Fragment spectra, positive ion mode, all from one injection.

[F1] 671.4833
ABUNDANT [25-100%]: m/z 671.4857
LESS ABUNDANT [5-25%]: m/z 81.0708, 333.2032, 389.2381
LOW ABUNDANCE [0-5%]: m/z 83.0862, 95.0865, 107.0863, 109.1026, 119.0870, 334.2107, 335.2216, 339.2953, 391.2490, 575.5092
Best ion formula, uncertain: C39H68NaO7+. tR 6.4 min.
Peaks: 81.0708 C6H9+; 83.0862 C6H11+; 95.0865 C7H11+; 107.0863 C8H11+; 333.2032 C18H30NaO4+; 391.2490 C23H35O5+; 671.4857 C39H68NaO7+ precursor

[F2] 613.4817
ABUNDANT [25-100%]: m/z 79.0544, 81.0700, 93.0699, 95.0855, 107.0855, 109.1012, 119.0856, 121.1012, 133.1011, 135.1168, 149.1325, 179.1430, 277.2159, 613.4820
Composition C39H65O5+; not identified further. Likely class: Glycerolipids. A better scan would help confirm this. (p = 0.97). tR 6.4 min.
Peaks: 79.0544 C6H7+; 81.0700 C6H9+; 93.0699 C7H9+; 95.0855 C7H11+; 107.0855 C8H11+; 109.1012 C8H13+; 119.0856 C9H11+; 121.1012 C9H13+; 133.1011 C10H13+; 135.1168 C10H15+; 149.1325 C11H17+; 179.1430 C12H19O+; 277.2159 C18H29O2+; 613.4820 C39H65O5+ precursor

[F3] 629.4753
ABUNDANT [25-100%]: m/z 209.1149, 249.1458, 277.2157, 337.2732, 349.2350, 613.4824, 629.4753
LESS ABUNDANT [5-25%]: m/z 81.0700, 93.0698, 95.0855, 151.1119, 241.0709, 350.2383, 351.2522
Likely formula C37H66O6 ([M+Na]+, ion C37H66NaO6+). A better scan would help confirm this. (p = 0.88). tR 6.5 min.
Peaks: 81.0700 C6H9+; 93.0698 C7H9+; 95.0855 C7H11+; 151.1119 C10H15O+; 209.1149 C10H18NaO3+; 241.0709 C11H13O6+; 249.1458 C13H22NaO3+; 349.2350 C19H34NaO4+; 629.4753 C37H66NaO6+ precursor

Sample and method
Species: Zea mays
MS platform: Q-Exactive
Preparation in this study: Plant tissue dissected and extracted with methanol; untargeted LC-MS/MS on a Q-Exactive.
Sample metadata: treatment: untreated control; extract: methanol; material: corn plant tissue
Dataset: Corn-Bacillus Interaction V
